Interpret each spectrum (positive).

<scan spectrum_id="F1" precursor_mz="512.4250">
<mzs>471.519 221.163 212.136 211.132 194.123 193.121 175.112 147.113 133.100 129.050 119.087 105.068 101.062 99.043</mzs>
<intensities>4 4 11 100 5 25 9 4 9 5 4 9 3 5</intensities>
<assignment>"" "" "" "C12H19O3+" "" "C12H17O2+" "C12H15O+" "" "C10H13+" "" "" "C8H9+" "" "C5H7O2+"</assignment>
</scan>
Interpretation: Best ion formula, uncertain: C30H58NO5+. Elutes at 9.0 min.

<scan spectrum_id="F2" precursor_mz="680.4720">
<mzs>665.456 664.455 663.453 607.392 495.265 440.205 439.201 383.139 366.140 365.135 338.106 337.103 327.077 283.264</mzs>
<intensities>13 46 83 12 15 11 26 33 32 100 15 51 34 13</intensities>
<assignment>"" "" "C42H64O4P+ loss of NH3" "C38H56O4P+ loss of C4H11N" "C30H40O4P+" "" "C26H32O4P+" "C22H24O4P+" "" "" "" "" "" ""</assignment>
</scan>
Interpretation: Best ion formula, uncertain: C42H67NO4P+. This scan alone may not settle the call. Elutes at 9.0 min.
Chance of each structure for C42H63O4P [M+NH4]+: Tris(2,4-di-tert-butylphenyl)phosphate, CC(C)(C)c1ccc(OP(=O)(Oc2ccc(C(C)(C)C)cc2C(C)(C)C)Oc2ccc(C(C)(C)C)cc2C(C)(C)C)c(C(C)(C)C)c1 (0.36); not listed (0.64)

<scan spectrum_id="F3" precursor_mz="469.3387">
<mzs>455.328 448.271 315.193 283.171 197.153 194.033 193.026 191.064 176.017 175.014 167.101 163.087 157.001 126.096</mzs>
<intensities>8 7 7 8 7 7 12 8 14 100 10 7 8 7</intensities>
<assignment>"C26H48O4P+ loss of CH2" "" "" "" "" "" "" "" "" "C6H8O4P+" "" "" "" ""</assignment>
</scan>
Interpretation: Best ion formula, uncertain: C27H50O4P+. This scan alone may not settle the call. Elutes at 9.1 min.
Chance of each structure for C27H49O4P [M+H]+: CC(C)CCCCCCCCOP(=O)(OCCCCCCCC(C)C)Oc1ccccc1 (in silico) (0.08); CCCCCCCCCCCOP(=O)(OCCCCCCCCCC)Oc1ccccc1 (in silico) (0.04); not listed (0.88)

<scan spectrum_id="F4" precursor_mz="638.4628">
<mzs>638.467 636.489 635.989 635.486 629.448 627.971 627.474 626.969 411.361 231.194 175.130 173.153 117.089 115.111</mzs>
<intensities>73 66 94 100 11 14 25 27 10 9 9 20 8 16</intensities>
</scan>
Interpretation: Best ion formula, uncertain: C34H65NNaO8+. Another ion of the same compound would help confirm this. Elutes at 9.1 min.

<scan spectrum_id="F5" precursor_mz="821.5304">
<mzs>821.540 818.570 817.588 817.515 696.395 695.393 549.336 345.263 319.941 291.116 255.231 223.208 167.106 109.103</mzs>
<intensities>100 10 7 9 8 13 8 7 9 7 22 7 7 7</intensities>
<assignment>"C44H78NaO12+ (precursor)" "" "" "" "" "C35H60NaO12+" "" "C19H37O5+" "" "" "C16H31O2+" "" "C10H15O2+" ""</assignment>
</scan>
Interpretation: C44H78NaO12+; most likely C44H78O12 as [M+Na]+. No structure assigned. Another ion of the same compound would help confirm this. Elutes at 9.1 min.

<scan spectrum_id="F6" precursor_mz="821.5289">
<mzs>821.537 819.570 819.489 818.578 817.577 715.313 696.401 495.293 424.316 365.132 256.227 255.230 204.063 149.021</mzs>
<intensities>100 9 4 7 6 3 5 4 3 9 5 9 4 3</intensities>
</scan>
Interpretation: Best ion formula, uncertain: C44H78NaO12+. Another ion of the same compound would help confirm this. Elutes at 9.1 min.

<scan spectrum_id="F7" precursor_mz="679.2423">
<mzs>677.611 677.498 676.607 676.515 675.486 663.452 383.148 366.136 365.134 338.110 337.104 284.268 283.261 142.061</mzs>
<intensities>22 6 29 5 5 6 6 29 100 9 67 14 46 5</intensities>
<assignment>"" "" "" "" "" "" "" "" "" "" "" "" "" "C5H8N3O2+"</assignment>
</scan>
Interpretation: Best ion formula, uncertain: C35H35N8O5S+. Elutes at 9.1 min.
Chance of each structure for C35H34N8O5S [M+H]+: [C-]#[N+]C(=Cc1cc2c(s1)-c1ccc(N(C)CCOC(=O)NCc3ccc(COc4nc(N)nc5nc[nH]c45)cc3)cc1C2(C)C)C(=O)OC (0.20); COC(=O)C(C#N)=Cc1cc2c(s1)-c1ccc(N(C)CCOC(=O)NCc3ccc(COc4nc(N)nc5nc[nH]c45)cc3)cc1C2(C)C (0.07); not listed (0.73)

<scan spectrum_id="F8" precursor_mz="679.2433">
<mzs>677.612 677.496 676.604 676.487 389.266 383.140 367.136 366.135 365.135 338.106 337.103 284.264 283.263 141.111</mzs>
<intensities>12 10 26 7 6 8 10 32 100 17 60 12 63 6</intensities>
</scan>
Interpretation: Best ion formula, uncertain: C35H35N8O5S+. Elutes at 9.2 min.

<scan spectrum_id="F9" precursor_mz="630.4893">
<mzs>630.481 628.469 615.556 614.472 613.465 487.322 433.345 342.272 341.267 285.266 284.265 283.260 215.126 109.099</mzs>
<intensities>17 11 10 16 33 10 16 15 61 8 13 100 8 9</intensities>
<assignment>"" "" "" "" "C35H65O8+ loss of NH3" "C26H47O8+" "C24H49O6+" "" "C20H37O4+" "" "" "C18H35O2+" "C11H19O4+" ""</assignment>
</scan>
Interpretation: C35H68NO8+; most likely C35H64O8 as [M+NH4]+. No structure assigned. This scan alone may not settle the call. Elutes at 9.3 min.

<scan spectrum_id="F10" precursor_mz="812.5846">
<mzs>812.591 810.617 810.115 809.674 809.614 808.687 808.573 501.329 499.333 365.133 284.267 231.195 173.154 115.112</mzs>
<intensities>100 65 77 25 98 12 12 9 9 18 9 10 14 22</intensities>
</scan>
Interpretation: Best ion formula, uncertain: C45H82NO11+. Another ion of the same compound would help confirm this. Elutes at 9.3 min.

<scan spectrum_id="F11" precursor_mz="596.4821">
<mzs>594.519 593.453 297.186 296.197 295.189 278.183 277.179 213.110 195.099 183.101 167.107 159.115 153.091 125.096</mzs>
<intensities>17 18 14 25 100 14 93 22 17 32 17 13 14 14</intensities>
<assignment>"" "" "C20H25O2+" "" "C17H27O4+" "" "C17H25O3+" "C11H17O4+" "C11H15O3+" "C10H15O3+" "C10H15O2+" "C12H15+" "C9H13O2+" "C8H13O+"</assignment>
</scan>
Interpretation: C35H66NO6+; most likely C35H62O6 as [M+NH4]+. No structure assigned. This scan alone may not settle the call. Elutes at 9.3 min.

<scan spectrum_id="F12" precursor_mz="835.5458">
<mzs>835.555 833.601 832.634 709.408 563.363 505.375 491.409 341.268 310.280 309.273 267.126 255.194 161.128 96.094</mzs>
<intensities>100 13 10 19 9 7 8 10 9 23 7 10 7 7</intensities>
<assignment>"C45H80NaO12+ (precursor)" "" "" "C36H62NaO12+" "" "C27H53O8+" "" "" "" "C18H38NaO2+" "" "" "" ""</assignment>
</scan>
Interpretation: Best ion formula, uncertain: C45H80NaO12+. Another ion of the same compound would help confirm this. Elutes at 9.3 min.

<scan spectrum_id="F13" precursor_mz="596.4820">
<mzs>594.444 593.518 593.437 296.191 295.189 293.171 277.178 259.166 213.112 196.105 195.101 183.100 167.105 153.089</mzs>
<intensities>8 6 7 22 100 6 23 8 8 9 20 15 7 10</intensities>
<assignment>"" "" "" "" "C17H27O4+" "C17H25O4+" "C17H25O3+" "C17H23O2+" "C11H17O4+" "" "C11H15O3+" "C10H15O3+" "C10H15O2+" "C9H13O2+"</assignment>
</scan>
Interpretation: C35H66NO6+; most likely C35H62O6 as [M+NH4]+. No structure assigned. Elutes at 9.3 min.

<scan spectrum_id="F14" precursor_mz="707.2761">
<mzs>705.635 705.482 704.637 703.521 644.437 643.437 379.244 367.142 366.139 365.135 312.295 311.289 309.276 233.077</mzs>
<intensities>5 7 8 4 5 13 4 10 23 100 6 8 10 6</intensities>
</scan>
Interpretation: Tentatively Di(propylene glycol) dibenzoate, CC(COCC(C)OC(=O)c1ccccc1)OC(=O)c1ccccc1 (C20H22O5, [2M+Na]+). Another ion of the same compound would help confirm this. Elutes at 9.4 min.

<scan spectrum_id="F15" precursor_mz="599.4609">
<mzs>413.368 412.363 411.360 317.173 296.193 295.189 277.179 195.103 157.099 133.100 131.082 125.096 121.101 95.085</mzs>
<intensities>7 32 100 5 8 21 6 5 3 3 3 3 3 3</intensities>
<assignment>"" "" "C29H47O+" "C19H25O4+" "" "C17H27O4+" "C17H25O3+" "C11H15O3+" "" "" "" "" "" ""</assignment>
</scan>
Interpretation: Best ion formula, uncertain: C38H63O5+. This scan alone may not settle the call. Elutes at 9.4 min.

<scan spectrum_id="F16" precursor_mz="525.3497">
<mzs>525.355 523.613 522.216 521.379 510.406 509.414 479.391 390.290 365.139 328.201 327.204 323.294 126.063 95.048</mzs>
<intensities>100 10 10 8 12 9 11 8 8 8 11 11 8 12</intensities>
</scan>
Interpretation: Best ion formula, uncertain: C31H50NaO5+. Another ion of the same compound would help confirm this. Elutes at 9.4 min.

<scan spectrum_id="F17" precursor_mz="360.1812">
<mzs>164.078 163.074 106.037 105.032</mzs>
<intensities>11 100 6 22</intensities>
<assignment>"" "C10H11O2+" "" "C7H5O+"</assignment>
</scan>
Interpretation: [M+NH4]+ of C20H22O5; probably Di(propylene glycol) dibenzoate, CC(COCC(C)OC(=O)c1ccccc1)OC(=O)c1ccccc1 or a near isomer. Elutes at 9.4 min.
Chance of each structure for C20H22O5 [M+NH4]+: Di(propylene glycol) dibenzoate, CC(COCC(C)OC(=O)c1ccccc1)OC(=O)c1ccccc1 (0.34); 2-(2-benzoyloxypropoxy)propyl benzoate, CC(COC(=O)c1ccccc1)OCC(C)OC(=O)c1ccccc1 (0.14); 2-(1-benzoyloxypropan-2-yloxy)propyl benzoate, CC(COC(=O)c1ccccc1)OC(C)COC(=O)c1ccccc1 (0.06); 3-(3-benzoyloxypropoxy)propyl benzoate, O=C(OCCCOCCCOC(=O)c1ccccc1)c1ccccc1 (0.04); not listed (0.42)

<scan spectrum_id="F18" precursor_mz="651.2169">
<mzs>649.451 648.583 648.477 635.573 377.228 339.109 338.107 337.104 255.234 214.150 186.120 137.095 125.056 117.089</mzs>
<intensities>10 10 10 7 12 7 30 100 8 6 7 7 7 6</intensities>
<assignment>"" "" "" "" "" "" "" "" "" "" "" "C9H13O+" "C5H10NaO2+" "C6H13O2+"</assignment>
</scan>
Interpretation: Ion formula C36H36NaO10+; adduct and structure open. This scan alone may not settle the call. Elutes at 9.6 min.

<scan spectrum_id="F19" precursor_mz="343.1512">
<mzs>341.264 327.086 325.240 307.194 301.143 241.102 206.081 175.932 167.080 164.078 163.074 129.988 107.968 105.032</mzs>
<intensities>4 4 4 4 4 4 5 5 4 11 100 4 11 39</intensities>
<assignment>"" "" "" "" "C18H21O4+ loss of C2H2O" "" "" "" "" "" "C10H11O2+" "" "" "C7H5O+"</assignment>
</scan>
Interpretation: Tentatively Di(propylene glycol) dibenzoate, CC(COCC(C)OC(=O)c1ccccc1)OC(=O)c1ccccc1 (C20H22O5, [M+H]+). This scan alone may not settle the call. Elutes at 9.8 min.
Chance of each structure for C20H22O5 [M+H]+: Di(propylene glycol) dibenzoate, CC(COCC(C)OC(=O)c1ccccc1)OC(=O)c1ccccc1 (0.53); 2-(2-benzoyloxypropoxy)propyl benzoate, CC(COC(=O)c1ccccc1)OCC(C)OC(=O)c1ccccc1 (0.09); 3-(3-benzoyloxypropoxy)propyl benzoate, O=C(OCCCOCCCOC(=O)c1ccccc1)c1ccccc1 (0.08); 2-(1-benzoyloxypropan-2-yloxy)propyl benzoate, CC(COC(=O)c1ccccc1)OC(C)COC(=O)c1ccccc1 (0.07); not listed (0.23)

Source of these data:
Source: Homo sapiens
Mass spectrometer: maXis
Study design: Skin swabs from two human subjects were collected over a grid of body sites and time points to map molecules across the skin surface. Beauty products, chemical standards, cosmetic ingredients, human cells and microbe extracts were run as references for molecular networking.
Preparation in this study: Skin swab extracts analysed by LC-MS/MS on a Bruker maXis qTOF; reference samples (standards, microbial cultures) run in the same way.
Material: skin swab
Project: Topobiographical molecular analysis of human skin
